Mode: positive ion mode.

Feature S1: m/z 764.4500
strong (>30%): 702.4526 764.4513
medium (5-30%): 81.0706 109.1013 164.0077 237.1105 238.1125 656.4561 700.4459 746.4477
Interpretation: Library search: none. Formula: undetermined. Low-mass fragments fit 109.1013 C8H13+. Retention 825 s.

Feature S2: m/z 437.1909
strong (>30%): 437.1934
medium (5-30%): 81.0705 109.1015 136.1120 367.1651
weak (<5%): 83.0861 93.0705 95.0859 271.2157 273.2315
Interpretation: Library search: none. Formula: undetermined. Low-mass fragments fit 136.1120 C9H14N+, 109.1015 C8H13+, 95.0859 C7H11+, 93.0705 C7H9+, 83.0861 C6H11+, 81.0705 C6H9+. Retention 827 s.

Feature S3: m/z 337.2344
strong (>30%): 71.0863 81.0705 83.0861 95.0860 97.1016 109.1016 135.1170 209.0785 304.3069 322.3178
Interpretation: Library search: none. Formula: undetermined. Low-mass fragments fit 135.1170 C10H15+, 109.1016 C8H13+, 97.1016 C7H13+, 95.0860 C7H11+, 83.0861 C6H11+. Retention 827 s.

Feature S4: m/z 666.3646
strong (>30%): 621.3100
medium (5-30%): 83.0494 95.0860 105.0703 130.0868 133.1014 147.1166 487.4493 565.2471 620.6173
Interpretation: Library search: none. Formula: undetermined. Low-mass fragments fit 147.1166 C11H15+, 133.1014 C10H13+, 130.0868 C6H12NO2+, 105.0703 C8H9+, 95.0860 C7H11+, 83.0494 C5H7O+. Retention 828 s.

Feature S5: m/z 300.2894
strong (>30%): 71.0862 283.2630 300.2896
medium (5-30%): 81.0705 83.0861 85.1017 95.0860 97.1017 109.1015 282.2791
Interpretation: [M+H]+ of C18H37NO2; probably Palmitoylethanolamide, CCCCCCCCCCCCCCCC(=O)NCCO or a near isomer. Estimated probability 0.75. Retention 832 s.
Possible structures for C18H37NO2 [M+H]+ (probability): Palmitoylethanolamide, CCCCCCCCCCCCCCCC(=O)NCCO, p=75%; 2-aminoethyl hexadecanoate, CCCCCCCCCCCCCCCC(=O)OCCN, p=4%; other, p=21%
Fragment ions: 300.2896 C18H38NO2+ precursor; 283.2630 C18H35O2+ (loss of NH3); 282.2791 C18H36NO+ (loss of H2O); 109.1015 C8H13+; 97.1017 C7H13+; 95.0860 C7H11+; 85.1017 C6H13+; 83.0861 C6H11+; 81.0705 C6H9+; 71.0862 C5H11+

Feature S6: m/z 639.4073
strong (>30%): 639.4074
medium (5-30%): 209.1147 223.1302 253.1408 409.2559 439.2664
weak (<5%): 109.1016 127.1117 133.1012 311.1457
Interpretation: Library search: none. Formula candidates: C33H60NaO10+ (score 0.51, explains 93%). The first would be C33H60O10 as [M+Na]+. If C33H60NaO10+: peaks explained: 439.2664 C22H40NaO7+, 409.2559 C21H38NaO6+, 253.1408 C12H22NaO4+, 223.1302 C11H20NaO3+, 209.1147 C10H18NaO3+, 133.1012 C10H13+, 127.1117 C8H15O+, 109.1016 C8H13+. Retention 833 s.

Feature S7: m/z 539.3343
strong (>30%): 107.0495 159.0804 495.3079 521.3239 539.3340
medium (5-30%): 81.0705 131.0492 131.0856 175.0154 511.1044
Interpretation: Ion C31H48NaO6+, likely [M+Na]+ of C31H48O6; structure open. Estimated probability 0.77. Retention 833 s.
Fragment ions: 539.3340 C31H48NaO6+ precursor; 521.3239 C31H46NaO5+ (loss of H2O); 495.3079 C29H44NaO5+ (loss of C2H4O); 159.0804 C11H11O+; 131.0856 C10H11+; 131.0492 C9H7O+; 107.0495 C7H7O+; 81.0705 C6H9+

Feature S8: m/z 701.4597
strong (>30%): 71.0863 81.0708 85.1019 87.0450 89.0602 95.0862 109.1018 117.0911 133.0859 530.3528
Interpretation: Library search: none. Formula: undetermined. Low-mass fragments fit 133.0859 C6H13O3+, 117.0911 C6H13O2+, 109.1018 C8H13+, 89.0602 C4H9O2+. Possible markers: 133.0859 (polyethylene glycol unit), 89.0602 (polyethylene glycol unit). Retention 839 s.

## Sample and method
Instrument: Q Exactive
This injection: run type: medium control; extract: methanol; medium: YMS
Title: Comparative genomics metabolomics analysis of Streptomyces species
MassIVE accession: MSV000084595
